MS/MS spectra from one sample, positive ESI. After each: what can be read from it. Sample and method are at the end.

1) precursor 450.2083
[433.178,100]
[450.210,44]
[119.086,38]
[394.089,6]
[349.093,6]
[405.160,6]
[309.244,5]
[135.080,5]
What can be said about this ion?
Candidate ion formulas, none certain: C18H32N3O10+, score 0.74. Assuming C18H32N3O10+: fragments: 433.178 C18H29N2O10+, 135.080 C9H11O+, 119.086 C9H11+. Retention time: 0.9 min.

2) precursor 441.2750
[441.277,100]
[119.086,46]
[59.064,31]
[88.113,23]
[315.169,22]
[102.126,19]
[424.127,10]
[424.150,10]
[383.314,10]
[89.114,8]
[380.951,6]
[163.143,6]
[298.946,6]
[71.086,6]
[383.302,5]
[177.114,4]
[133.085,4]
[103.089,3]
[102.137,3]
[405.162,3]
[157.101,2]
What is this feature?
By mass alone: 163.143 C7H19N2O2+, 119.086 C9H11+, 102.126 C6H16N+, 71.086 C5H11+. Retention time: 1.6 min.

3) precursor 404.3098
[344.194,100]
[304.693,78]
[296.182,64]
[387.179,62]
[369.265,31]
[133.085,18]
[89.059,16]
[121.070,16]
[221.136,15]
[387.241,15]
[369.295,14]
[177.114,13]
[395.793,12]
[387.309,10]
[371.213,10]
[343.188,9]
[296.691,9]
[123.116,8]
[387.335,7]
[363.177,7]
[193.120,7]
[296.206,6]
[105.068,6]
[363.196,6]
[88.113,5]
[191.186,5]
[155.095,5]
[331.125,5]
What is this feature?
By mass alone: 123.116 C9H15+, 89.059 C4H9O2+, 88.113 C5H14N+. Retention time: 1.8 min.

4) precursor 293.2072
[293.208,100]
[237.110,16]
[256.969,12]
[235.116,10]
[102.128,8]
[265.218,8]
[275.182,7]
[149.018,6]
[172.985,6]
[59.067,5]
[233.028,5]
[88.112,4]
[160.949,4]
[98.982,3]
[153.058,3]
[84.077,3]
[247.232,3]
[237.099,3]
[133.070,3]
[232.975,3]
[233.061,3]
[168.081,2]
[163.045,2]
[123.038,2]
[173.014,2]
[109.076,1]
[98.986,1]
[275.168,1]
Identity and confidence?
By mass alone: 102.128 C6H16N+, 88.112 C5H14N+. Retention time: 3.0 min.

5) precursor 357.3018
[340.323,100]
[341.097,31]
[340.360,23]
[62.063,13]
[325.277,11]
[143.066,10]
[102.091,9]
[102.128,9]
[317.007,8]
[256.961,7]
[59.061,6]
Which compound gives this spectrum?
By mass alone: 102.128 C6H16N+, 59.061 C2H7N2+. Retention time: 4.2 min.

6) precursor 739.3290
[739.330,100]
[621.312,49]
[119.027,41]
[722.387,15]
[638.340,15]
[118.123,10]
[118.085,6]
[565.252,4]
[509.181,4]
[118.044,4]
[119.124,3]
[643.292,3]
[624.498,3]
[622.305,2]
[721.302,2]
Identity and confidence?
By mass alone: 118.123 C6H16NO+, 118.085 C5H12NO2+. Retention time: 4.7 min.

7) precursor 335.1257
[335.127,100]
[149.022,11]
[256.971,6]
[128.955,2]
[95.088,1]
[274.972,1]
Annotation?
[M+Na]+ of C19H20O4; a weak lead is Benzyl butyl phthalate, CCCCOC(=O)c1ccccc1C(=O)OCc1ccccc1 or something close to it. Likely class: Benzene and substituted derivatives. Another ion of the same compound would help confirm this. Confidence 0.69. Retention time: 5.2 min.
Peak assignments: 149.022 C6H6NaO3+; 335.127 C19H20NaO4+ precursor

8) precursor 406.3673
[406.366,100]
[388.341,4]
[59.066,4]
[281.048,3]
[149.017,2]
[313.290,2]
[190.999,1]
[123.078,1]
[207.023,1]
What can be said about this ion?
Best ion formula, uncertain: C24H49NNaO2+. Another ion of the same compound would help confirm this. Retention time: 5.3 min.

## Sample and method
Species: Mus musculus
Time: 16 weeks of age
Strain: C57BL/6
Material: sciatic nerve
Treatment: high-fat diet
Study: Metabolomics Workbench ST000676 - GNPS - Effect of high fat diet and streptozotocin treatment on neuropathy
